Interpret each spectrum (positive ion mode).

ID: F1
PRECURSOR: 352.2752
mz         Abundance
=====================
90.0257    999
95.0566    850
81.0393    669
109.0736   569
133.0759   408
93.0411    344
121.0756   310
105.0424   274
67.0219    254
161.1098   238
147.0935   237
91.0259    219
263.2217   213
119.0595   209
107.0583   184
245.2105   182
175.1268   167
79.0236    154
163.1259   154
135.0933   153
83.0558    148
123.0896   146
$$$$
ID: Fragments with one fitting formula: 133.0759 C8H9N2+, 121.0756 C7H9N2+, 119.0595 C7H7N2+. Observed at 5.6 min.

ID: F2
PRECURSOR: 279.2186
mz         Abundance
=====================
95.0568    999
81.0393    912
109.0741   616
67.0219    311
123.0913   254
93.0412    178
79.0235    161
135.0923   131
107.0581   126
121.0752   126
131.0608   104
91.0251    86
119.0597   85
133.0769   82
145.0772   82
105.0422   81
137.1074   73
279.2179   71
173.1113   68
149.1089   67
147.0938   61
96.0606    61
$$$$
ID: Fragments with one fitting formula: 137.1074 C8H13N2+, 123.0913 C7H11N2+, 121.0752 C7H9N2+, 119.0597 C7H7N2+. Observed at 5.8 min.

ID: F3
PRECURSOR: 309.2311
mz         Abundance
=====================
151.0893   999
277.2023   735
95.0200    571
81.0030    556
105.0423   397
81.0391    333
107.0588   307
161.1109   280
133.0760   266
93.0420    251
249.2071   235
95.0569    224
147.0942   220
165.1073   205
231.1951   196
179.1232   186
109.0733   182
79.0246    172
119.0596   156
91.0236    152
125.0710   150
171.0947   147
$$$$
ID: Fragments with one fitting formula: 133.0760 C8H9N2+, 119.0596 C7H7N2+. Observed at 5.8 min.

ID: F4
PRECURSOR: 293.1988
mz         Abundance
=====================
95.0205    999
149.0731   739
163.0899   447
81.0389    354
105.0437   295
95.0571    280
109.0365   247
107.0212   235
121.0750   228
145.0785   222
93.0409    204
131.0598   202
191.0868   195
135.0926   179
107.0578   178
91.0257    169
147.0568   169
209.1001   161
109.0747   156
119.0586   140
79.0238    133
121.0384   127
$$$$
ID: Fragments with one fitting formula: 131.0598 C8H7N2+. Observed at 5.7 min.

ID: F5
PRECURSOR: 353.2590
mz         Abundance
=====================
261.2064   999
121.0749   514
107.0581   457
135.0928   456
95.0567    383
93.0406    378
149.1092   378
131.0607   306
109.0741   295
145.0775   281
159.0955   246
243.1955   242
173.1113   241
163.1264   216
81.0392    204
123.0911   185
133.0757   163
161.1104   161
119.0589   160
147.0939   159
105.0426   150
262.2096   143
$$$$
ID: Fragments with one fitting formula: 133.0757 C8H9N2+, 131.0607 C8H7N2+, 123.0911 C7H11N2+. Observed at 5.5 min.

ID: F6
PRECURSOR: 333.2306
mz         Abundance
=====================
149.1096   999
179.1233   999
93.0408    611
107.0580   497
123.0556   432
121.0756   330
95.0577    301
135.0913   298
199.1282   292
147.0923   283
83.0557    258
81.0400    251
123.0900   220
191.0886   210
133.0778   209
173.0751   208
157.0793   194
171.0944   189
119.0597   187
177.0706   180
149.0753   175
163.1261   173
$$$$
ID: Fragments with one fitting formula: 135.0913 C8H11N2+, 123.0556 C6H7N2O+, 121.0756 C7H9N2+, 119.0597 C7H7N2+. Observed at 5.7 min.

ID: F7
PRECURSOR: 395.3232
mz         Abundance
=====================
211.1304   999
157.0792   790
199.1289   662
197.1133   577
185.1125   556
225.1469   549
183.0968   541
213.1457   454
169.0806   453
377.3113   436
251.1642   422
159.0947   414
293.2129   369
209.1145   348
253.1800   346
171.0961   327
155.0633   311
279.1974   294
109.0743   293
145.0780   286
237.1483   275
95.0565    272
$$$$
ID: Neutral losses: H2O to 377.3113. Observed at 5.7 min.

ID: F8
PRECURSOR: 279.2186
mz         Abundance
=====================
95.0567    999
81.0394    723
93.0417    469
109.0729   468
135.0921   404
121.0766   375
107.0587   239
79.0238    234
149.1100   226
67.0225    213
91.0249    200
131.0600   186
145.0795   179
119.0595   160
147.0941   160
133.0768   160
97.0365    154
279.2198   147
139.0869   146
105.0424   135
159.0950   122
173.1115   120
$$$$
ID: Fragments with one fitting formula: 139.0869 C7H11N2O+, 135.0921 C8H11N2+. Observed at 5.4 min.

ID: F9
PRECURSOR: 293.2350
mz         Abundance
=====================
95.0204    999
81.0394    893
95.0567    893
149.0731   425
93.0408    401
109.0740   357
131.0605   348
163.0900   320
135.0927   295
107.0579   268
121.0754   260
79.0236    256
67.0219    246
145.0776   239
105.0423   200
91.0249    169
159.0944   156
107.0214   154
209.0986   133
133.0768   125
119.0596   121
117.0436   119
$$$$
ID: Unassigned. Observed at 5.7 min.

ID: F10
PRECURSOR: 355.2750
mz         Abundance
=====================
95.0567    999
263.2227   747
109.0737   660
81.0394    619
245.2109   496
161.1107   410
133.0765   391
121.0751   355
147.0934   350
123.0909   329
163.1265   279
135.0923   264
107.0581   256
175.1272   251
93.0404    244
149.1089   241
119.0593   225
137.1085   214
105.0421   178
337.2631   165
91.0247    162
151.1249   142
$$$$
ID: Neutral losses: H2O to 337.2631. Fragments with one fitting formula: 123.0909 C7H11N2+. Observed at 5.7 min.

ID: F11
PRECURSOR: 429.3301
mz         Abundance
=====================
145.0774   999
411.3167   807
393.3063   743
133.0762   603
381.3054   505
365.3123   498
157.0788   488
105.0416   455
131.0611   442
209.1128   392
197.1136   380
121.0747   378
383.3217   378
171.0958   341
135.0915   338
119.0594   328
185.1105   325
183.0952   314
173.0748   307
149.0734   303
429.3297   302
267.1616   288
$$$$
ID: Neutral losses: CH2O2 + H2O to 365.3123. Fragments with one fitting formula: 135.0915 C8H11N2+, 133.0762 C8H9N2+. Observed at 5.8 min.

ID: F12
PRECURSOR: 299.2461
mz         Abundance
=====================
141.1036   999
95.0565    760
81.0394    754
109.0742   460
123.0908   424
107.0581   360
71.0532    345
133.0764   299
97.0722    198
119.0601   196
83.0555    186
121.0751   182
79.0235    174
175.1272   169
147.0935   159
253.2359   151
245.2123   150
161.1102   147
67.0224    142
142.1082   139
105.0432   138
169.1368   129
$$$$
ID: Fragments with one fitting formula: 121.0751 C7H9N2+, 119.0601 C7H7N2+. Observed at 5.6 min.

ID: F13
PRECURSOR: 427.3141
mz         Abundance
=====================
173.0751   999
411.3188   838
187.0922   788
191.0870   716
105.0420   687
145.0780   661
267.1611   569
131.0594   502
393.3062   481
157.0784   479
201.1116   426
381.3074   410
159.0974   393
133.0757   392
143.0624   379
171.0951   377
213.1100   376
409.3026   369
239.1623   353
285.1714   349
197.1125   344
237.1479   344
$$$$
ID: Neutral losses: H2O to 409.3026, CH2O2 to 381.3074. Fragments with one fitting formula: 133.0757 C8H9N2+. Observed at 5.8 min.

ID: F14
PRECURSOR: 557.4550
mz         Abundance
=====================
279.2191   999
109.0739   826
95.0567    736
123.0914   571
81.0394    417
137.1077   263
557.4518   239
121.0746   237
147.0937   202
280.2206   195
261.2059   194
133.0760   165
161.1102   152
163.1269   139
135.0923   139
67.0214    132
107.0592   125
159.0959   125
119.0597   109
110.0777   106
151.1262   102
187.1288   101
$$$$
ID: Fragments with one fitting formula: 137.1077 C8H13N2+, 133.0760 C8H9N2+, 123.0914 C7H11N2+, 119.0597 C7H7N2+. Observed at 5.8 min.

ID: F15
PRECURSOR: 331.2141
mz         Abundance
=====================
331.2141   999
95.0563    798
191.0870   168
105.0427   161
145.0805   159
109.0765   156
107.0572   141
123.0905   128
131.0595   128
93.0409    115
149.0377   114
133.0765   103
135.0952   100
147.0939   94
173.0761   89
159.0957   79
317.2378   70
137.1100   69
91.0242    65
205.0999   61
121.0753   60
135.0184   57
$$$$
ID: Fragments with one fitting formula: 131.0595 C8H7N2+, 121.0753 C7H9N2+, 109.0765 C6H9N2+. Observed at 5.8 min.

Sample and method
Species: Coprinopsis atramentaria
Mass spectrometer: impact HD
Extract: methanol
Setting: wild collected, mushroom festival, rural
Material: mushroom fruiting body tissue
Title: Mount Pisgah Mushrooms 2019 Samples
Repository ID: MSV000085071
